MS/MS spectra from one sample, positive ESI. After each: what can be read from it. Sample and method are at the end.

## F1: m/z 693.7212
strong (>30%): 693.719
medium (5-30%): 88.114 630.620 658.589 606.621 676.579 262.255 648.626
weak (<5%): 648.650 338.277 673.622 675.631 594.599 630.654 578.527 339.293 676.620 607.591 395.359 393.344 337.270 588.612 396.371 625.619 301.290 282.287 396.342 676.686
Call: Likely inorganic or metal-containing ion. A better scan would help confirm this. tR 515 s.

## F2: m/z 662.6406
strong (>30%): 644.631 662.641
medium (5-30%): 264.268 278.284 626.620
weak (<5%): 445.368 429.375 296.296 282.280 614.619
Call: Tentatively the lipid Cer 43:2;O2 (C43H83NO3, [M+H]+). tR 517 s.
Peak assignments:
  662.641: precursor
  644.631: C43H82NO2+ (H2O lost)
  626.620: C43H80NO+ (2 H2O lost)
  278.284: C19H36N+
  264.268: C18H34N+

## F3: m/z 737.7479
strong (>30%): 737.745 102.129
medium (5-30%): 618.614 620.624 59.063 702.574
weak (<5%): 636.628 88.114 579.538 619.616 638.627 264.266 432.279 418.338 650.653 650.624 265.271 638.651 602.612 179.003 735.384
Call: Small ions: 102.129 C6H16N+. Ranked ion formulas (unconfirmed): C47H97N2O3+, score 0.15. tR 518 s.

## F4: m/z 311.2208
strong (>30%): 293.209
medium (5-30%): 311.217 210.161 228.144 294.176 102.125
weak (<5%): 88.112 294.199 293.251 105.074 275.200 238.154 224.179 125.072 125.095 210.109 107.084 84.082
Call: Tentatively the lipid FA 18:3;O2 (C18H30O4, [M+H]+). tR 522 s.

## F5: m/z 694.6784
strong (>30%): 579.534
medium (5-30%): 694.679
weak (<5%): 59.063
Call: Likely inorganic or metal-containing ion. tR 522 s.

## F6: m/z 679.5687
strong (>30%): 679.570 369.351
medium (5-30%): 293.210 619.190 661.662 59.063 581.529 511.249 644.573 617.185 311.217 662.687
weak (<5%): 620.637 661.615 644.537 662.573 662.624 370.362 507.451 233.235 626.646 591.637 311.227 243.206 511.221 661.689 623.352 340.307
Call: Tentative composition C45H75O4+. Class: Steroids and steroid derivatives. A better scan would help confirm this. tR 527 s.
Peak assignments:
  679.570: precursor
  581.529: C40H69O2+ (C5H6O2 lost)
  369.351: C27H45+
  293.210: C18H29O3+

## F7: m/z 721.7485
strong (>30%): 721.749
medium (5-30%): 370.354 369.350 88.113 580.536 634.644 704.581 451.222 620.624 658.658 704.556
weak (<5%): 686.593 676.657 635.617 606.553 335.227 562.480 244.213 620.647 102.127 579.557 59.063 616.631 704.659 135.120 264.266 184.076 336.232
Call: Small ions: 102.127 C6H16N+, 88.113 C5H14N+. tR 530 s.

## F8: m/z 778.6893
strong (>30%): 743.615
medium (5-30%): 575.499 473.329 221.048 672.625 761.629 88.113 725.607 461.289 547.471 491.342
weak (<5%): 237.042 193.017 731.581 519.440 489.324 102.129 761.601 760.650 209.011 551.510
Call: The ion is C48H92NO6+. A better scan would help confirm this. tR 530 s.

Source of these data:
Run type: pooled QC
Method: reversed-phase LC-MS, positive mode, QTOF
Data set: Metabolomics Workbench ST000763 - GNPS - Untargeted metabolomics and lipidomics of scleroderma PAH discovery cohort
